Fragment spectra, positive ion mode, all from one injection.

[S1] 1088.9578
715.6621	100% = C47H87O4+
81.0707	63% = C6H9+
91.0551	55% = C7H7+
95.0863	47% = C7H11+
677.5524	45% = C45H73O4+
79.0551	42% = C6H7+
93.0708	34% = C7H9+
789.6777	31%
83.0864	27% = C6H11+
131.0859	25% = C10H11+
121.1018	25% = C9H13+
105.0705	23% = C8H9+
109.1019	23% = C8H13+
107.0859	20% = C8H11+
117.0704	19% = C9H9+
129.0707	16% = C10H9+
119.0860	15% = C9H11+
135.1172	15% = C10H15+
133.1017	14% = C10H13+
97.1019	14% = C7H13+
88.1128	13%
145.1017	12% = C11H13+
171.1176	11% = C13H15+
159.1177	11% = C12H15+
451.4156	11%
339.2861	10%
149.1331	10% = C11H17+
157.1022	10% = C12H13+
185.1331	9% = C14H17+
123.1175	9% = C9H15+
687.6282	9%
321.2580	8%
173.1330	8% = C13H17+
377.3789	8% = C26H49O+
241.1969	7% = C18H25+
143.0862	7% = C11H11+
Annotation: Ion C71H126NO6+, likely [M+NH4]+ of C71H122O6; structure open. Confidence 0.85. Eluted at 11.9 min. CE 40.

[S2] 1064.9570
81.0707	100% = C6H9+
95.0863	84% = C7H11+
765.6765	58% = C49H90NaO4+
93.0707	56% = C7H9+
91.0550	54% = C7H7+
79.0551	52% = C6H7+
715.6613	43% = C45H88NaO4+
83.0864	42% = C6H11+
713.6461	38% = C45H86NaO4+
653.5507	37% = C41H74NaO4+
109.1018	36% = C8H13+
121.1017	34% = C9H13+
655.5669	34% = C41H76NaO4+
105.0705	32% = C8H9+
107.0862	29% = C8H11+
97.1019	28% = C7H13+
687.6296	26% = C43H84NaO4+
659.6003	25%
135.1172	24% = C10H15+
119.0860	19% = C9H11+
133.1015	18% = C10H13+
681.5843	17% = C43H78NaO4+
719.6857	17%
131.0860	16% = C10H11+
718.6796	16%
793.7095	15% = C51H94NaO4+
122.0817	15% = C4H12NO3+
88.1128	13% = C5H14N+
123.1173	12% = C9H15+
145.1015	12% = C11H13+
339.2901	11% = C19H40NaO3+
117.0705	11% = C9H9+
709.6143	9% = C45H82NaO4+
147.1168	9% = C11H15+
85.1021	9% = C6H13+
149.1331	9% = C11H17+
Annotation: Best ion formula, uncertain: C67H127NNaO6+. This ion alone may not settle the call. Confidence 0.82. Eluted at 12.0 min. CE 40.

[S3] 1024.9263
81.0708	100% = C6H9+
95.0864	88% = C7H11+
687.6302	67%
93.0707	65% = C7H9+
79.0552	52% = C6H7+
725.6467	50% = C48H85O4+
83.0864	43% = C6H11+
121.1016	38% = C9H13+
91.0551	36% = C7H7+
109.1019	34% = C8H13+
701.6440	30%
641.5530	28% = C42H73O4+
97.1018	28% = C7H13+
107.0862	27% = C8H11+
753.6760	26%
135.1172	25% = C10H15+
613.5222	25% = C40H69O4+
105.0707	24% = C8H9+
673.6145	23%
627.5373	22% = C41H71O4+
71.0866	19% = C5H11+
123.1174	15% = C9H15+
727.6586	14%
119.0866	13% = C9H11+
713.6437	13%
74.0977	13%
751.6593	12%
80.9489	12%
615.5349	12%
301.8128	12%
131.0865	11% = C10H11+
303.2706	10% = C21H35O+
85.1021	10% = C6H13+
285.2579	9%
102.1287	9%
715.6642	9% = C47H87O4+
Annotation: Best ion formula, uncertain: C66H122NO6+. Eluted at 11.9 min. CE 40.

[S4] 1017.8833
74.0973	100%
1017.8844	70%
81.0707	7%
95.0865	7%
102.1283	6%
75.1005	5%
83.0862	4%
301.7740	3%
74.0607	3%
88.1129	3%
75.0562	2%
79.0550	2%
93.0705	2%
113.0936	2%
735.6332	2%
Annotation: Ion formula C65H118NaO6+; adduct and structure open. This ion alone may not settle the call. Some main peaks are unassigned, so the spectrum may be mixed. Eluted at 12.0 min. CE 40.

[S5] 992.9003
647.6353	100%
71.0865	53% = C5H11+
85.1020	38% = C6H13+
81.0708	32% = C6H9+
95.0864	31% = C7H11+
69.0709	28% = C5H9+
91.0550	26% = C7H7+
735.6306	22%
709.6150	21%
79.0552	21% = C6H7+
83.0864	18% = C6H11+
93.0706	18% = C7H9+
609.5251	17%
97.1020	14% = C7H13+
105.0707	13% = C8H9+
109.1018	12% = C8H13+
707.5995	10% = C47H79O4+
121.1017	9% = C9H13+
119.0863	9% = C9H11+
311.2378	9%
107.0862	8% = C8H11+
131.0860	8% = C10H11+
423.3842	7%
117.0703	7% = C9H9+
102.1285	6%
733.6163	6%
293.2265	6%
74.0974	6%
301.7787	6%
135.1174	5% = C10H15+
133.1017	5% = C10H13+
111.1176	5% = C8H15+
129.0705	5% = C10H9+
449.4014	5% = C29H53O3+
710.6171	5%
171.1183	5% = C13H15+
Annotation: Best ion formula, uncertain: C65H118NO5+. Confidence 0.59. Eluted at 11.9 min. CE 40.

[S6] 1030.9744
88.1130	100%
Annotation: Best ion formula, uncertain: C66H128NO6+. Confidence 0.83. Eluted at 11.9 min. CE 40.

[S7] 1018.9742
102.1284	100%
761.6456	90%
91.0550	25% = C7H7+
88.1129	25%
81.0707	19% = C6H9+
79.0551	18% = C6H7+
95.0863	16% = C7H11+
733.6160	15%
85.1020	14% = C6H13+
93.0706	12% = C7H9+
74.0973	12%
83.0864	10% = C6H11+
117.0704	10% = C9H9+
105.0705	9% = C8H9+
97.1019	8% = C7H13+
131.0860	8% = C10H11+
735.6282	7%
119.0859	7% = C9H11+
109.1017	7% = C8H13+
107.0862	5% = C8H11+
71.0864	5% = C5H11+
121.1019	4% = C9H13+
240.2685	4%
133.1013	4%
377.3789	4%
95.0502	4%
129.0706	4%
145.1020	3%
115.0552	2%
135.1179	2%
479.4131	2%
143.0858	2%
157.1022	2%
Annotation: Best ion formula, uncertain: C65H128NO6+. Confidence 0.77. Eluted at 12.0 min. CE 40.

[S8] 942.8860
591.5727	100%
71.0865	85% = C5H11+
85.1021	58% = C6H13+
643.6037	38%
81.0708	26% = C6H9+
67.0552	24% = C5H7+
95.0863	22% = C7H11+
69.0708	22% = C5H9+
83.0864	18% = C6H11+
655.5691	18%
93.0708	17% = C7H9+
79.0551	16% = C6H7+
615.5730	16% = C41H75O3+
593.5897	13% = C39H77O3+
669.6215	13% = C45H81O3+
97.1020	12% = C7H13+
91.0550	12% = C7H7+
121.1020	12% = C9H13+
683.5986	10%
109.1018	10% = C8H13+
107.0862	9% = C8H11+
619.6050	9% = C41H79O3+
563.5407	9%
671.6332	7%
645.6192	7%
317.2849	7% = C22H37O+
641.5866	7%
99.1177	6% = C7H15+
537.5243	6%
105.0705	6% = C8H9+
299.2737	6%
565.5594	6% = C37H73O3+
135.1177	6% = C10H15+
587.5394	5%
589.5572	5% = C39H73O3+
657.5871	5% = C43H77O4+
Annotation: Best ion formula, uncertain: C61H116NO5+. Confidence 0.76. Eluted at 11.9 min. CE 40.

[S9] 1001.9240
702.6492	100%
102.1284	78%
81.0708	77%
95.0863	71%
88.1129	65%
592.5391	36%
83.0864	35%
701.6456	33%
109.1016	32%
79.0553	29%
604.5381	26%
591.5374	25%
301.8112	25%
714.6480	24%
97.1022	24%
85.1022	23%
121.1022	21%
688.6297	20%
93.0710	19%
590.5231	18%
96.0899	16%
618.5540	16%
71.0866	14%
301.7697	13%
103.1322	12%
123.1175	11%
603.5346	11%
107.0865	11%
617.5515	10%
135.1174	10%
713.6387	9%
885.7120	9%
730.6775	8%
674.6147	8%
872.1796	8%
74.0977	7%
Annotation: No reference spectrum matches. No confident formula. Fragments with one fitting formula: 135.1174 C10H15+, 123.1175 C9H15+, 121.1022 C9H13+, 109.1016 C8H13+, 107.0865 C8H11+, 102.1284 C6H16N+, 97.1022 C7H13+, 95.0863 C7H11+, 93.0710 C7H9+, 88.1129 C5H14N+, 85.1022 C6H13+, 83.0864 C6H11+, 81.0708 C6H9+. Eluted at 11.9 min. CE 40.

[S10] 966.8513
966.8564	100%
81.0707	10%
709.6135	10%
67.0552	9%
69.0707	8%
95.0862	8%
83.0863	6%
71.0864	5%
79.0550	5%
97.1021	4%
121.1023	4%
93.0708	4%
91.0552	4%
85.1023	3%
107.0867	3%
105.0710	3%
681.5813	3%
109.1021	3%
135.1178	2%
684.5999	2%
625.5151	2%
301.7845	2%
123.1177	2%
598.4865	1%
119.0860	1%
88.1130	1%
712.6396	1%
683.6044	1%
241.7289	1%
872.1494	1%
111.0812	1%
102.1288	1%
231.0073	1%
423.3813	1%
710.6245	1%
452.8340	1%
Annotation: Best ion formula, uncertain: C61H114NaO6+. Eluted at 12.0 min. CE 40.

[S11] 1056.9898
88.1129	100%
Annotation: Best ion formula, uncertain: C68H130NO6+. This scan alone may not settle the call. Confidence 0.86. Eluted at 11.9 min. CE 40.

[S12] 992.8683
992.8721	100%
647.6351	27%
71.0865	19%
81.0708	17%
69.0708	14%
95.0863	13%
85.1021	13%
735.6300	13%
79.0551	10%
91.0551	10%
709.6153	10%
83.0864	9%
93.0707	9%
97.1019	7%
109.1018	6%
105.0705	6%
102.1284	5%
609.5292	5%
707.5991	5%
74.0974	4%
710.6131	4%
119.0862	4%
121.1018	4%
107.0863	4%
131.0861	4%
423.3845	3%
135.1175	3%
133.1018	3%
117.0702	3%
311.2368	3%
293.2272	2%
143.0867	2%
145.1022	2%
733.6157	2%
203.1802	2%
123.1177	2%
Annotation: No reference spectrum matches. No confident formula. Fragments with one fitting formula: 145.1022 C11H13+, 143.0867 C11H11+, 135.1175 C10H15+, 133.1018 C10H13+, 131.0861 C10H11+, 123.1177 C9H15+, 121.1018 C9H13+, 119.0862 C9H11+, 117.0702 C9H9+, 109.1018 C8H13+, 107.0863 C8H11+, 105.0705 C8H9+, 102.1284 C6H16N+, 97.1019 C7H13+, 95.0863 C7H11+, 93.0707 C7H9+, 91.0551 C7H7+, 85.1021 C6H13+, 83.0864 C6H11+, 81.0708 C6H9+, 79.0551 C6H7+, 74.0974 C4H12N+, 71.0865 C5H11+, 69.0708 C5H9+. The spectrum may be mixed. Eluted at 11.9 min. CE 40.

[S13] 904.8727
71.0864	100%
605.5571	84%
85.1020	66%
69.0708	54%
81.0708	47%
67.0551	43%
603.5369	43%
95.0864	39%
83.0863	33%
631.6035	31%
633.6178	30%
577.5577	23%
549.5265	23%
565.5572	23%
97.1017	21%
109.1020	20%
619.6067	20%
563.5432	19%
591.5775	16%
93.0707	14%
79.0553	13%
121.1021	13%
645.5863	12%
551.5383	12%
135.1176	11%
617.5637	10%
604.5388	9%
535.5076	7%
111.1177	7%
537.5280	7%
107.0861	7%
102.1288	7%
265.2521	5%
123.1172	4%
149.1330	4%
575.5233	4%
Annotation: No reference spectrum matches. No confident formula. Fragments with one fitting formula: 135.1176 C10H15+, 121.1021 C9H13+, 111.1177 C8H15+, 109.1020 C8H13+, 107.0861 C8H11+, 102.1288 C6H16N+, 97.1017 C7H13+, 95.0864 C7H11+, 93.0707 C7H9+, 85.1020 C6H13+, 83.0863 C6H11+, 81.0708 C6H9+, 71.0864 C5H11+, 69.0708 C5H9+, 67.0551 C5H7+. Eluted at 11.9 min. CE 40.

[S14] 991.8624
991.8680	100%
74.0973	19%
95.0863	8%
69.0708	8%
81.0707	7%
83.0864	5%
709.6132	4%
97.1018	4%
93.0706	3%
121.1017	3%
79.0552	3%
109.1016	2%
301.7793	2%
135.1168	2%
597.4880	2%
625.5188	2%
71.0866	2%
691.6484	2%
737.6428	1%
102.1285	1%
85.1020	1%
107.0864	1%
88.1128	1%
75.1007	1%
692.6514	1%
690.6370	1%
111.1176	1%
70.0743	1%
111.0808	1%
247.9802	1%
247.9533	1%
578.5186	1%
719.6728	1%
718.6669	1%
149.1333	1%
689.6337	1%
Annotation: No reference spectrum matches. No confident formula. Fragments with one fitting formula: 121.1017 C9H13+, 109.1016 C8H13+, 107.0864 C8H11+, 102.1285 C6H16N+, 97.1018 C7H13+, 95.0863 C7H11+, 93.0706 C7H9+, 88.1128 C5H14N+, 85.1020 C6H13+, 83.0864 C6H11+, 81.0707 C6H9+, 79.0552 C6H7+, 74.0973 C4H12N+, 69.0708 C5H9+. Eluted at 12.0 min. CE 40.

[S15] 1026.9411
727.6613	100%
81.0707	65% = C6H9+
95.0863	61% = C7H11+
617.5519	41%
603.5369	31% = C39H71O4+
713.6461	30%
83.0863	30% = C6H11+
109.1018	26% = C8H13+
93.0706	24% = C7H9+
79.0551	22% = C6H7+
97.1019	20% = C7H13+
121.1016	20% = C9H13+
102.1284	17%
699.6312	15% = C46H83O4+
701.6470	14% = C46H85O4+
135.1171	14% = C10H15+
107.0861	13% = C8H11+
755.6934	12%
629.5488	12%
631.5684	11% = C41H75O4+
615.5369	10% = C40H71O4+
91.0550	10% = C7H7+
123.1174	9% = C9H15+
88.1128	9%
729.6768	8%
301.7779	7%
601.5208	7%
687.6310	7% = C45H83O4+
741.6749	7%
645.5787	6%
74.0972	6%
111.1173	6% = C8H15+
149.1331	6% = C11H17+
71.0865	5% = C5H11+
589.5165	5%
643.5649	5%
Annotation: Best ion formula, uncertain: C66H124NO6+. Confidence 0.88. Eluted at 12.0 min. CE 40.

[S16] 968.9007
71.0864	100% = C5H11+
69.0708	71% = C5H9+
85.1021	65% = C6H13+
83.0864	62% = C6H11+
81.0708	53% = C6H9+
617.5872	48%
67.0552	46% = C5H7+
97.1020	40% = C7H13+
563.5411	39%
95.0863	38% = C7H11+
619.6047	34% = C41H79O3+
695.6356	33%
669.6213	29% = C45H81O3+
91.0550	28% = C7H7+
93.0707	25% = C7H9+
683.5960	22%
109.1020	22% = C8H13+
79.0552	22% = C6H7+
591.5743	18% = C39H75O3+
641.5886	18%
121.1019	17% = C9H13+
105.0704	16% = C8H9+
711.6185	16% = C46H81NO4+•
615.5742	16% = C41H75O3+
613.5552	16%
107.0861	13% = C8H11+
111.1177	13% = C8H15+
709.6111	12%
135.1175	12% = C10H15+
697.6521	12% = C47H85O3+
622.6249	12%
623.6225	12%
589.5552	12%
710.6213	9%
119.0865	9% = C9H11+
131.0864	9% = C10H11+
Annotation: Best ion formula, uncertain: C63H118NO5+. This ion alone may not settle the call. Confidence 0.82. Eluted at 11.9 min. CE 40.

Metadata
Species: Homo sapiens; Rickettsia parkeri
MS platform: Thermo Q Exactive HF hybrid Orbitrap
Strain: A549
Time: 4 days
Treatment: Rickettsia parkeri infection
Material: A549 cells
Dataset: Evolutionary genomics identifies host-directed therapeutics to treat intracellular bacterial infections
